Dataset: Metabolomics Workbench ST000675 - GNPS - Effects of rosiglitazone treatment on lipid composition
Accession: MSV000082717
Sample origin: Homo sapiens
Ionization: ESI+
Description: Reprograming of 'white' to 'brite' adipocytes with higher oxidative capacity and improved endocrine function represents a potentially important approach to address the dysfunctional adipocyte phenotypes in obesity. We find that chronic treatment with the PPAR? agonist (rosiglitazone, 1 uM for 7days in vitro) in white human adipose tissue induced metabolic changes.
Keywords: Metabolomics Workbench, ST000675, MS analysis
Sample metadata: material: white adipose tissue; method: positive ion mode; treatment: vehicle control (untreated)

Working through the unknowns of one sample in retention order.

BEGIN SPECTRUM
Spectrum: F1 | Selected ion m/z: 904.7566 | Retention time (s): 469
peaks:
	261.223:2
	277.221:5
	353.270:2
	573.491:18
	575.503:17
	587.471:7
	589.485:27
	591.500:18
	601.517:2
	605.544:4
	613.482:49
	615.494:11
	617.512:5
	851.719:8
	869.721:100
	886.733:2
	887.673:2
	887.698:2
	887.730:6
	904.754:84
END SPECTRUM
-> Tentative composition C55H102NO8+.

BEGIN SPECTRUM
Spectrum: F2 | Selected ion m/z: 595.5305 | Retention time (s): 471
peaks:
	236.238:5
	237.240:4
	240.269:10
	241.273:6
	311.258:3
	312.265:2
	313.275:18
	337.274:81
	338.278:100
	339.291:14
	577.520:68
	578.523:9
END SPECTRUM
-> Ion formula C37H71O5+; adduct and structure open. Likely class: Glycerolipids. (p = 1.00)

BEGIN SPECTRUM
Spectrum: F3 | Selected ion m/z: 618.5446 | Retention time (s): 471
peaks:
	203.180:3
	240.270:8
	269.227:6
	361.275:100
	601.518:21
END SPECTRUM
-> Tentative composition C39H72NO4+.

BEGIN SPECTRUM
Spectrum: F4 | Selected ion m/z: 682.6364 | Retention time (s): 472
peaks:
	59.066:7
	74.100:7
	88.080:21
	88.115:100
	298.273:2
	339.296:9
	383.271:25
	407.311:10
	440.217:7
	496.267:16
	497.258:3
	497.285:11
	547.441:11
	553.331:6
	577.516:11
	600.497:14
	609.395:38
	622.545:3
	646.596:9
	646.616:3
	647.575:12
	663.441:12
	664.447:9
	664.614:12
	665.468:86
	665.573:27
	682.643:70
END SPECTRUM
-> Tentative composition C42H84NO5+. This scan alone may not settle the call.

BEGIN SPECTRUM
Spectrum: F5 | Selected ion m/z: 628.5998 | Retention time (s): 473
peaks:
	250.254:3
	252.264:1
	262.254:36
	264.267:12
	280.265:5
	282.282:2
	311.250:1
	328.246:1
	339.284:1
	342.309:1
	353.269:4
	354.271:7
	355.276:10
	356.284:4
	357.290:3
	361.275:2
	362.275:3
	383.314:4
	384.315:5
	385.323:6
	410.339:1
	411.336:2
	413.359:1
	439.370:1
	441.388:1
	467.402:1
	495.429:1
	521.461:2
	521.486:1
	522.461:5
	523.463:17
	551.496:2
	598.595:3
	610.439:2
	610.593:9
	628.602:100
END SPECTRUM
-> Tentative composition C42H78NO2+.

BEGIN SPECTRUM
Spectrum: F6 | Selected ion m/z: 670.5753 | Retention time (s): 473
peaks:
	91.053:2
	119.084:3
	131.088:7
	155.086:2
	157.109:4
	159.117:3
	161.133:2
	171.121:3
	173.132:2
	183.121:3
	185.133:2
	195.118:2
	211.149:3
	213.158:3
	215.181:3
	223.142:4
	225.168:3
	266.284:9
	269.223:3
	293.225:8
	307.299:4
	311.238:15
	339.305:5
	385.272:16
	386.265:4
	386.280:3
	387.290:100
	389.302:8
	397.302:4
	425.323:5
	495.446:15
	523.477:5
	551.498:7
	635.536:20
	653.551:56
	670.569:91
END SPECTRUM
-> Formula candidates: C38H76N3O6+ (93% of fragment height). Neutral losses: NH3 to 653.551, H2O + NH3 to 635.536.

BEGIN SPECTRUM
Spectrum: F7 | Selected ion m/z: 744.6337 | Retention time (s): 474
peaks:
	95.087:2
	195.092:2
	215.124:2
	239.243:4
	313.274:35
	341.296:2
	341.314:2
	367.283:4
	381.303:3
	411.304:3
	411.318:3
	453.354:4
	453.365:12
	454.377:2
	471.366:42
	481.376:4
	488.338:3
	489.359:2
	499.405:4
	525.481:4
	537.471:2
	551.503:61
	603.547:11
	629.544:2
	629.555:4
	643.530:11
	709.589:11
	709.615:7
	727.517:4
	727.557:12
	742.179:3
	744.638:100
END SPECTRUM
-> Tentatively CCCCCCCCCCCCCCCC(=O)OC(CO)COCC(COC(=O)CCCC)OC(=O)CCCCCCCCCCCCCCC or a related isomer (C43H82O8, [M+NH4]+). Likely class: Glycerolipids. (p = 0.51)

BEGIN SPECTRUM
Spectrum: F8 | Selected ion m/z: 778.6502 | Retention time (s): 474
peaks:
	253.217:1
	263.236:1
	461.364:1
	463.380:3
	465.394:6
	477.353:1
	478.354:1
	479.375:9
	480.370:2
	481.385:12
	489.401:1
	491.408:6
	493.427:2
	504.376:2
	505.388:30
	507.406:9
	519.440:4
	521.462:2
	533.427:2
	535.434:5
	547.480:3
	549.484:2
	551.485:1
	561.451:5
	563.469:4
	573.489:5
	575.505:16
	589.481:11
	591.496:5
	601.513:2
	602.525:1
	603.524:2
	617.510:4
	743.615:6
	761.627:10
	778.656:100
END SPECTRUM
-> Tentative composition C47H88NO7+.

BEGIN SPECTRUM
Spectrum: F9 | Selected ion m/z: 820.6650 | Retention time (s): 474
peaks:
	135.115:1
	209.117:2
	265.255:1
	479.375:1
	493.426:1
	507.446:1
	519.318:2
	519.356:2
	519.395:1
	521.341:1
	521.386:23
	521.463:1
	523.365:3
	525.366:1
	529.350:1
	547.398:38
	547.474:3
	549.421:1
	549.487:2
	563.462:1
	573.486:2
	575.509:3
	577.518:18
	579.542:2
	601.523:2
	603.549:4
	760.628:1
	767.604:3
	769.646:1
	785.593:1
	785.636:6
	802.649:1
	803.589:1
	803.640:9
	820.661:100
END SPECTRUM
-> Tentative composition C49H90NO8+.

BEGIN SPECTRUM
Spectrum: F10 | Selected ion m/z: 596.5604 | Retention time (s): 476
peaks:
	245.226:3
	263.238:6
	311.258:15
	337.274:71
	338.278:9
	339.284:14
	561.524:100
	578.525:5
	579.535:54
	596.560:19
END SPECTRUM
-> Tentative composition C37H74NO4+.

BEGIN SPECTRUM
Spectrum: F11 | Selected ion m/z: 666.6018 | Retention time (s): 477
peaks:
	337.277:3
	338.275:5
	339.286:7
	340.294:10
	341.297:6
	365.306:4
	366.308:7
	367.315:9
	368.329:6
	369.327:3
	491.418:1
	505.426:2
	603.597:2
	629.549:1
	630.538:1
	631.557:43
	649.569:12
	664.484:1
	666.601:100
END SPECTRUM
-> Ion formula C41H80NO5+; adduct and structure open.

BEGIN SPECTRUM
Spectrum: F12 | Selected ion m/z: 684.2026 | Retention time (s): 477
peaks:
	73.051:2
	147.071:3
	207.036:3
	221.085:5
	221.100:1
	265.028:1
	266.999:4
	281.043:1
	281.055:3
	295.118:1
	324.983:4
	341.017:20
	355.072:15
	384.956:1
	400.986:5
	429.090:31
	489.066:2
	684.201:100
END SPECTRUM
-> Likely siloxane background ion. (p = 0.95)

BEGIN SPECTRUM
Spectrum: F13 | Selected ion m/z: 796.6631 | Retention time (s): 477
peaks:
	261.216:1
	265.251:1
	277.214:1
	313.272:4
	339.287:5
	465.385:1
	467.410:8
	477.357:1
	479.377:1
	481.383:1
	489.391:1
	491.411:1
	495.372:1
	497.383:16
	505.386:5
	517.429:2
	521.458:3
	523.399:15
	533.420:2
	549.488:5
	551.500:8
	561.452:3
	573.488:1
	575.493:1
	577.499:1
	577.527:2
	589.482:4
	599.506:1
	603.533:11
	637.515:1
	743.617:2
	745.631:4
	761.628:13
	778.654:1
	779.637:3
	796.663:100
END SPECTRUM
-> Tentative composition C47H90NO8+. Another ion of the same compound would help confirm this. (p = 0.72)

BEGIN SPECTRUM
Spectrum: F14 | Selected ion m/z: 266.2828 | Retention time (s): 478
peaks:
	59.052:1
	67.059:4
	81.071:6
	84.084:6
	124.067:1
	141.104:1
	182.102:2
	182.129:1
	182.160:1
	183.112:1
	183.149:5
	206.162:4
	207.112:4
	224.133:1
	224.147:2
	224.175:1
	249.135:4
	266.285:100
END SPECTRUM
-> Ion formula C18H36N+; adduct and structure open. May be an in-source fragment.

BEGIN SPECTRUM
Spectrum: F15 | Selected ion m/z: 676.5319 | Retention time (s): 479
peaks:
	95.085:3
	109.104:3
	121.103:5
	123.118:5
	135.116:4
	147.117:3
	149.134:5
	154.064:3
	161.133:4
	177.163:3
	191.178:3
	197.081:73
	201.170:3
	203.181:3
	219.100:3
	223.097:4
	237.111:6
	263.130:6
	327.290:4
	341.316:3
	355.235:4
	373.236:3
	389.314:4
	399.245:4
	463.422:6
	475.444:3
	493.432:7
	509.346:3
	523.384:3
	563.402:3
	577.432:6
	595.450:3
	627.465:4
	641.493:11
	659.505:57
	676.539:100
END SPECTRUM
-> Neutral losses: NH3 to 659.505, H2O + NH3 to 641.493. By mass alone: 161.133 C12H17+, 149.134 C11H17+, 123.118 C9H15+.

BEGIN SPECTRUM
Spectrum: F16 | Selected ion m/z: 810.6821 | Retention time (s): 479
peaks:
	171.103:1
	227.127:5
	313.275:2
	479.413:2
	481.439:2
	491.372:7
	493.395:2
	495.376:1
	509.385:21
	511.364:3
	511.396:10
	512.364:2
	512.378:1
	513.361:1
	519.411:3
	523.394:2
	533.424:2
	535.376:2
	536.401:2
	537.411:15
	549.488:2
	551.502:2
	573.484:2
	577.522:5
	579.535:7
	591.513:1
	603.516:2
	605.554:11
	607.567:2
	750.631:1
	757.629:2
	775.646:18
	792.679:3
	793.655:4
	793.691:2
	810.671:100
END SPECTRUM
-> Ion C48H92NO8+, likely [M+H]+ of C48H91NO8; structure open. Likely class: Sphingolipids. This scan alone may not settle the call. (p = 0.88)
